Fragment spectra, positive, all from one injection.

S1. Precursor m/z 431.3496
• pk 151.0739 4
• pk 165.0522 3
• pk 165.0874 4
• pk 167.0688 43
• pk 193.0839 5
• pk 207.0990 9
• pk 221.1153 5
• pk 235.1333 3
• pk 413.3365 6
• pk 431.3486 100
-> Likely formula C28H46O3 ([M+H]+, ion C28H47O3+). Elutes at 1009 s.
Peak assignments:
151.0739: C9H11O2+
167.0688: C9H11O3+
193.0839: C11H13O3+
221.1153: C13H17O3+
431.3486: C28H47O3+ precursor
Possible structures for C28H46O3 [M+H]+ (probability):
CC(=CCC1=C(O)C(C)=C(C)C(=O)C1=O)CCCC(C)CCCC(C)CCCC(C)C 25%
CC1=C(C)C2=C(CCC(C)(CCCC(C)CCCC(C)CCCC(C)C)O2)C(=O)C1=O 19%
2-hexadecyl-2,7,8-trimethyl-3,4-dihydrochromene-5,6-dione, CCCCCCCCCCCCCCCCC1(C)CCC2=C(O1)C(C)=C(C)C(=O)C2=O 3%
not listed 53%

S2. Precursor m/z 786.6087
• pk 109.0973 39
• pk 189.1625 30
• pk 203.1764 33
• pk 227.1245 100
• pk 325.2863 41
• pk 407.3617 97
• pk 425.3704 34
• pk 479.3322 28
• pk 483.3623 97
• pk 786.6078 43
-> No confident formula. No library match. Elutes at 1026 s.

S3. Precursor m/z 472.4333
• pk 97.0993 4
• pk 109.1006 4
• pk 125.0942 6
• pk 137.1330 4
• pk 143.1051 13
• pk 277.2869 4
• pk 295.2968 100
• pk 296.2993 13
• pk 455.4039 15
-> Likely formula C28H54O4 ([M+NH4]+, ion C28H58NO4+). Elutes at 1029 s.
Peak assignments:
109.1006: C8H13+
143.1051: C8H15O2+
295.2968: C20H39O+
Possible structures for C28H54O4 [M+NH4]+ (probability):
3-icosanoyloxyoctanoic acid, CCCCCCCCCCCCCCCCCCCC(=O)OC(CCCCC)CC(=O)O 38%
2-tetradecanoyloxytetradecanoic acid, CCCCCCCCCCCCCC(=O)OC(CCCCCCCCCCCC)C(=O)O 9%
2-hexadecanoyloxydodecanoic acid, CCCCCCCCCCCCCCCC(=O)OC(CCCCCCCCCC)C(=O)O 6%
3-tetradecanoyloxytetradecanoic acid, CCCCCCCCCCCCCC(=O)OC(CCCCCCCCCCC)CC(=O)O 5%
CCCCCCCCCCCCC(=O)OC(CCCCCCCCCCCC)CC(=O)O 3%
not listed 39%

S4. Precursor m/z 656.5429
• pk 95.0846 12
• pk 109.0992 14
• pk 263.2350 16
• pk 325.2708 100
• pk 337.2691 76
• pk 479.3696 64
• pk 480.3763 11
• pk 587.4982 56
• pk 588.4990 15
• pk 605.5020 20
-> Ion formula probably C38H74NO7+. Elutes at 1028 s.

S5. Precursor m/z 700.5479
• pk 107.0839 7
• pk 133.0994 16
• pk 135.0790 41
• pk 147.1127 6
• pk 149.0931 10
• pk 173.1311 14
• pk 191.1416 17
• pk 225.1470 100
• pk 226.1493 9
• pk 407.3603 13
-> Ion formula probably C43H74NO6+. Elutes at 1015 s.
Peak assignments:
107.0839: C8H11+
133.0994: C10H13+
135.0790: C9H11O+
173.1311: C13H17+
191.1416: C13H19O+
225.1470: C13H21O3+

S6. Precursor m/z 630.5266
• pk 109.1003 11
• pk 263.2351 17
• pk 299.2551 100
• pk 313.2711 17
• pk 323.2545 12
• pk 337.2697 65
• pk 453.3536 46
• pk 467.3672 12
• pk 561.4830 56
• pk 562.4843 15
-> Small ions: 109.1003 C8H13+. No confident formula. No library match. Elutes at 1018 s.

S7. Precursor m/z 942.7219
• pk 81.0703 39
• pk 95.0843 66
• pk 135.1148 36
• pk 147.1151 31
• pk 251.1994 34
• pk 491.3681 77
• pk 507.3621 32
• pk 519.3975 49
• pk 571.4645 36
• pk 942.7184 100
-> Small ions: 147.1151 C11H15+, 95.0843 C7H11+. No confident formula. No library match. Elutes at 1019 s.

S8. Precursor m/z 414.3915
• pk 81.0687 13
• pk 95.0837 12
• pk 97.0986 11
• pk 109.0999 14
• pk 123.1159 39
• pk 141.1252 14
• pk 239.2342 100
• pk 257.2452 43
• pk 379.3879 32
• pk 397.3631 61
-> Likely formula C25H48O3 ([M+NH4]+, ion C25H52NO3+). Elutes at 998 s.
Peak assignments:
81.0687: C6H9+
109.0999: C8H13+
123.1159: C9H15+
257.2452: C16H33O2+
397.3631: C25H49O3+ (NH3 lost)

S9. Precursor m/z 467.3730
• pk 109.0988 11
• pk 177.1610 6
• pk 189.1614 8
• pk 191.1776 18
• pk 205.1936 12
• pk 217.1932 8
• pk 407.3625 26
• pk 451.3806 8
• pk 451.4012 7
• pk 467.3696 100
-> No confident formula. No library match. Elutes at 1013 s.

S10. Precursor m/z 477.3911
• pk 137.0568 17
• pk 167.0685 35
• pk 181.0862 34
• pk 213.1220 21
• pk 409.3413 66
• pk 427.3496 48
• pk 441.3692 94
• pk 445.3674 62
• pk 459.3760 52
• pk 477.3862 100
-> Neutral losses: 2 H2O to 441.3692. No confident formula. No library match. Elutes at 1006 s.

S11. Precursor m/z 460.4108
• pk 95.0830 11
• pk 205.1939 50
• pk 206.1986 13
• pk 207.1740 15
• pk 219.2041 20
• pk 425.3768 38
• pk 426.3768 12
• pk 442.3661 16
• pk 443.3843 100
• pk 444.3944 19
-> Likely formula C30H50O2 ([M+NH4]+, ion C30H54NO2+). This scan alone may not settle the call. Elutes at 999 s.
Peak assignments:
205.1939: C15H25+
425.3768: C30H49O+ (H2O + NH3 lost)
443.3843: C30H51O2+ (NH3 lost)
444.3944: C30H52O2+•

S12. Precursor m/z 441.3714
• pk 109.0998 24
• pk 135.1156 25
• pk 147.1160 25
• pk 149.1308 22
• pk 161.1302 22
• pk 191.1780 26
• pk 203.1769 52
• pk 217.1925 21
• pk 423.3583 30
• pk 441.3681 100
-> Ion formula C30H49O2+; adduct and structure open. Elutes at 1028 s.
Peak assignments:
109.0998: C8H13+
135.1156: C10H15+
147.1160: C11H15+
423.3583: C30H47O+ (H2O lost)
441.3681: C30H49O2+ precursor

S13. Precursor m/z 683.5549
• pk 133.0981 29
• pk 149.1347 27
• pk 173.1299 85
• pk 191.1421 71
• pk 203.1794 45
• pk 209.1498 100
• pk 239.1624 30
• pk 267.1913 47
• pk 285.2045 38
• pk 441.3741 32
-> No confident formula. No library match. Elutes at 1011 s.

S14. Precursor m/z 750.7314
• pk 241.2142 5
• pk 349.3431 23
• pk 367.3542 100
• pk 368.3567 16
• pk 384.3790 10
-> Ion formula probably C48H96NO4+. Elutes at 1018 s.
Peak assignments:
241.2142: C15H29O2+
349.3431: C24H45O+
367.3542: C24H47O2+

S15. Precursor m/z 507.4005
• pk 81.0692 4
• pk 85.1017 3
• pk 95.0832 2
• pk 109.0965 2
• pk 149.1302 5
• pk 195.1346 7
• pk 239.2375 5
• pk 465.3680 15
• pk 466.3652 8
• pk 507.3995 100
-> Small ions: 81.0692 C6H9+. No confident formula. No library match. Elutes at 1010 s.

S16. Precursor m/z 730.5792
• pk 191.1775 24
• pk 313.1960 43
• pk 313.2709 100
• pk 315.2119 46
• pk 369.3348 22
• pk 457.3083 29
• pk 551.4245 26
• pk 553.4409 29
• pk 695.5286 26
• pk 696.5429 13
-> Ion formula C41H80NO9+; adduct and structure open. This scan alone may not settle the call. Elutes at 1024 s.

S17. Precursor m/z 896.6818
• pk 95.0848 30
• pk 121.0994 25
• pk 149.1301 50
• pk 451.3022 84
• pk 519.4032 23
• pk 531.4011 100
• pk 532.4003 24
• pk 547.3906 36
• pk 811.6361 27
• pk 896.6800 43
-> Small ions: 95.0848 C7H11+. No confident formula. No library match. Elutes at 1012 s.

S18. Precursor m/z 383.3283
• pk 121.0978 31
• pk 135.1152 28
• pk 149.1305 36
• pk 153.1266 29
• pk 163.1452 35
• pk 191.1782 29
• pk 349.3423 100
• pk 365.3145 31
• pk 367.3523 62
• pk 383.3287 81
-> Ion formula C27H43O+; adduct and structure open. Some main peaks are unassigned, so the spectrum may be mixed. Elutes at 1016 s.

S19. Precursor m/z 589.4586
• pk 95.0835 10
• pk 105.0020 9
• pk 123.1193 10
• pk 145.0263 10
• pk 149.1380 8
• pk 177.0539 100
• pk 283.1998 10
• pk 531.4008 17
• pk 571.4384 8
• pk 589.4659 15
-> Ion formula probably C40H61O3+. Elutes at 1005 s.
Peak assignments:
177.0539: C10H9O3+

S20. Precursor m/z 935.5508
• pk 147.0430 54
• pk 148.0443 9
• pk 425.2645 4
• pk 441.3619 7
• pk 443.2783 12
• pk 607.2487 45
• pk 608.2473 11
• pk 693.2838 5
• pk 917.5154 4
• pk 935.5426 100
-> No confident formula. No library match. Elutes at 1014 s.

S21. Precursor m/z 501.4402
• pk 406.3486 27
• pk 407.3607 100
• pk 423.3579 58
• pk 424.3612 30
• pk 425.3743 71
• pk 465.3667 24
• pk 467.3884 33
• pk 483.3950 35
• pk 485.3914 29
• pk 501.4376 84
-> Ranked ion formulas (unconfirmed): C32H57N2O2+, score 0.18. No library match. Elutes at 1015 s.

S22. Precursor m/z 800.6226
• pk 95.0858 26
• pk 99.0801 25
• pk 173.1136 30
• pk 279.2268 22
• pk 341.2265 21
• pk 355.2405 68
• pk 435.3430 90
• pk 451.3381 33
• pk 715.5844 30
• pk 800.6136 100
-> Small ions: 99.0801 C6H11O+. No confident formula. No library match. Elutes at 1020 s.

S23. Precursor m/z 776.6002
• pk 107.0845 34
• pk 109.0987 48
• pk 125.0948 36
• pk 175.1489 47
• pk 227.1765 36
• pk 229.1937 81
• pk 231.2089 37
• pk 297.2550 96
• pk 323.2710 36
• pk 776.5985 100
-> Small ions: 107.0845 C8H11+. No confident formula. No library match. Elutes at 1010 s.

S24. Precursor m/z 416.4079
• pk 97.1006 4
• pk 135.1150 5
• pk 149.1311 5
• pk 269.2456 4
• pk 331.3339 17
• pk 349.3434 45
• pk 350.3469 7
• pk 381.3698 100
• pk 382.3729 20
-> [M+NH4]+ of C25H50O3; a weak lead is methyl 17-hydroxytetracosanoate, CCCCCCCC(O)CCCCCCCCCCCCCCCC(=O)OC or something close to it. Likely class: Fatty Acyls. Elutes at 1002 s.
Peak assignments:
97.1006: C7H13+
135.1150: C10H15+
331.3339: C24H43+ (CH11NO3 lost)
349.3434: C24H45O+ (CH9NO2 lost)
381.3698: C25H49O2+ (H2O + NH3 lost)

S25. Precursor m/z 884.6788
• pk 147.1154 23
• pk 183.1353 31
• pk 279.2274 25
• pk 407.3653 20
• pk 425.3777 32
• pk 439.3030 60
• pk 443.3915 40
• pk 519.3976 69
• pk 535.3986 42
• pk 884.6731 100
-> Small ions: 147.1154 C11H15+. No confident formula. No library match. Elutes at 1014 s.

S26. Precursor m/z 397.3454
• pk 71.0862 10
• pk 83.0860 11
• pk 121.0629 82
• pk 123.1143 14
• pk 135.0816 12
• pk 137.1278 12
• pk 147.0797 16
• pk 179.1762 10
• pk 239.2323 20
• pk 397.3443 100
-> No confident formula. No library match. Elutes at 998 s.

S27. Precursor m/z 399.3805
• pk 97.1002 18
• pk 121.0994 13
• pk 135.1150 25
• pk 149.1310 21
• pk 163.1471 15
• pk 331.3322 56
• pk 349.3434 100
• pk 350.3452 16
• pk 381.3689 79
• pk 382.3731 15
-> [M+H]+ of C25H50O3; a weak lead is methyl 18-hydroxytetracosanoate, CCCCCCC(O)CCCCCCCCCCCCCCCCC(=O)OC or something close to it. Likely class: Fatty Acyls. Elutes at 1001 s.
Peak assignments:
97.1002: C7H13+
135.1150: C10H15+
163.1471: C12H19+
331.3322: C24H43+ (CH8O3 lost)
349.3434: C24H45O+ (CH6O2 lost)
381.3689: C25H49O2+ (H2O lost)

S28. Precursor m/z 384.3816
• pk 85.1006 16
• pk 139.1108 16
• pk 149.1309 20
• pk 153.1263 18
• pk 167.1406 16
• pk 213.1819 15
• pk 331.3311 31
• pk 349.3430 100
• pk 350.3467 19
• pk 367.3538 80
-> Likely formula C24H46O2 ([M+NH4]+, ion C24H50NO2+). Elutes at 1017 s.
Peak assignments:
85.1006: C6H13+
139.1108: C9H15O+
153.1263: C10H17O+
349.3430: C24H45O+ (H2O + NH3 lost)
367.3538: C24H47O2+ (NH3 lost)

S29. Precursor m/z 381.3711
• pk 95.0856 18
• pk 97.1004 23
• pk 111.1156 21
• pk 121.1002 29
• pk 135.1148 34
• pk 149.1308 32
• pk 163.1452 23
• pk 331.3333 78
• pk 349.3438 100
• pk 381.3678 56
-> Neutral losses: CH4O to 349.3438. Small ions: 111.1156 C8H15+, 97.1004 C7H13+, 95.0856 C7H11+. No confident formula. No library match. Elutes at 1002 s.

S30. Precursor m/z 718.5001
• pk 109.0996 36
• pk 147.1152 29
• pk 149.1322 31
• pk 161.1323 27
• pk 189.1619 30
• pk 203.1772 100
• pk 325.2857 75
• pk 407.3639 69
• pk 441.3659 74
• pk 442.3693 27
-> Small ions: 147.1152 C11H15+. No confident formula. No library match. Elutes at 1001 s.

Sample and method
Organism or sample type: Euphorbia abdelkuri
Acquired on: maXis
This injection: extract: ethyl acetate then acetonitrile; material: whole plant, pooled specimens; method: LC-MS/MS reverse phase C18, ESI positive, qTOF maXis II; setting: botanical garden greenhouse
Data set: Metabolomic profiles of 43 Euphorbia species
